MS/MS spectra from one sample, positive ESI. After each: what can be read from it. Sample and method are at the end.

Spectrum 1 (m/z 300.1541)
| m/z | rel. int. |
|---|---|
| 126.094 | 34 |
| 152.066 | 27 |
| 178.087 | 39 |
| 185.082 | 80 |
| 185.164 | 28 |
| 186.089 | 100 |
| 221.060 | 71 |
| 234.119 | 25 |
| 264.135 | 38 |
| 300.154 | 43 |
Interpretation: Formula: undetermined. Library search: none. Eluted at 0.9 min.

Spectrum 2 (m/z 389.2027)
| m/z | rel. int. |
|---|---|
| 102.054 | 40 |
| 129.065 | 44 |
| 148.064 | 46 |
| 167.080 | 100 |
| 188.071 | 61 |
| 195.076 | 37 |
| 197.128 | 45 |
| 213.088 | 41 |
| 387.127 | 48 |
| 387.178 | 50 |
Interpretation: Likely formula C16H28N4O7 ([M+H]+, ion C16H29N4O7+). This scan alone may not settle the call. Eluted at 1.0 min.
Fragment ions: 213.088 C9H13N2O4+ | 197.128 C10H17N2O2+ | 195.076 C9H11N2O3+ | 188.071 C11H10NO2+ | 167.080 C8H11N2O2+ | 129.065 C5H9N2O2+ | 102.054 C4H8NO2+

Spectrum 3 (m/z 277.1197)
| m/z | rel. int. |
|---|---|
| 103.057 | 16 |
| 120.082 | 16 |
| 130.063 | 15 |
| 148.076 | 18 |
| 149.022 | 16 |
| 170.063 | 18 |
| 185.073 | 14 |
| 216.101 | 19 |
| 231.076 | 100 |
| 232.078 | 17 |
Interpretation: Tentatively Oxagrelate, CCOC(=O)c1c(C)cc2c(CO)n[nH]c(=O)c2c1C (C14H16N2O4, [M+H]+). Eluted at 1.0 min.
Fragment ions: 231.076 C12H11N2O3+ | 216.101 C13H14NO2+ | 149.022 C8H5O3+ | 148.076 C9H10NO+
Ranked candidates for C14H16N2O4 [M+H]+: Oxagrelate, CCOC(=O)c1c(C)cc2c(CO)n[nH]c(=O)c2c1C (0.58) | none of these (0.42)

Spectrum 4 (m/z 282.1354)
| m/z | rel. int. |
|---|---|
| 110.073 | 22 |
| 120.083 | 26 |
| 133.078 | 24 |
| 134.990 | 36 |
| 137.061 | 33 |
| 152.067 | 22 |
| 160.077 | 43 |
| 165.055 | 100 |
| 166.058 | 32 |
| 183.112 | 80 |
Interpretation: Tentative composition C14H20NO5+. This scan alone may not settle the call. Eluted at 1.0 min.

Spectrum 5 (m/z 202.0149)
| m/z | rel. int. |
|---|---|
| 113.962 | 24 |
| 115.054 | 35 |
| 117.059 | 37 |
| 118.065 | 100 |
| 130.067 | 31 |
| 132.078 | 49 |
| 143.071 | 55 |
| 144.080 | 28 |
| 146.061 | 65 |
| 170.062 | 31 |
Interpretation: Formula: undetermined. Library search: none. Eluted at 1.2 min.

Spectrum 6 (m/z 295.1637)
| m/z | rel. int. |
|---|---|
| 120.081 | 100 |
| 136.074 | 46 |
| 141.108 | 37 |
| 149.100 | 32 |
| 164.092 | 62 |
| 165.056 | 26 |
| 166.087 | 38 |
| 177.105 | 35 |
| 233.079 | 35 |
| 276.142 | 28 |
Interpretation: Tentative composition C15H23N2O4+. This scan alone may not settle the call. Eluted at 1.2 min.

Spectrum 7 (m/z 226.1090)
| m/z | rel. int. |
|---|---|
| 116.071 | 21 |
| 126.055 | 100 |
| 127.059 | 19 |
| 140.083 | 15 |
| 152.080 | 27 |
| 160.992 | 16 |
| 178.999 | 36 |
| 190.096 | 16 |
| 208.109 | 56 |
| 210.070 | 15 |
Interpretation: Tentative composition C11H16NO4+. This scan alone may not settle the call. Some main peaks are unassigned, so the spectrum may be mixed. Eluted at 1.4 min.

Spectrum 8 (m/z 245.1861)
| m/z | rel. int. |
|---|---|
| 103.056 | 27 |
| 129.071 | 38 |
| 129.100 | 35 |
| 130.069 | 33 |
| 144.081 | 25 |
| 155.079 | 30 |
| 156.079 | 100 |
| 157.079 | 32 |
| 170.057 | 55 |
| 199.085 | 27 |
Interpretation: Formula: undetermined. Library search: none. Eluted at 1.6 min.

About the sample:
Organisms in the study include: Homo sapiens, Rattus norvegicus
Acquired on: maXis
Preparation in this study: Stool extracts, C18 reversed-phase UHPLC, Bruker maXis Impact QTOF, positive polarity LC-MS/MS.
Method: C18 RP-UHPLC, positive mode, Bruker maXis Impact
Material: stool
Study: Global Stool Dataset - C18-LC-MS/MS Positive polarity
Tags: Stool
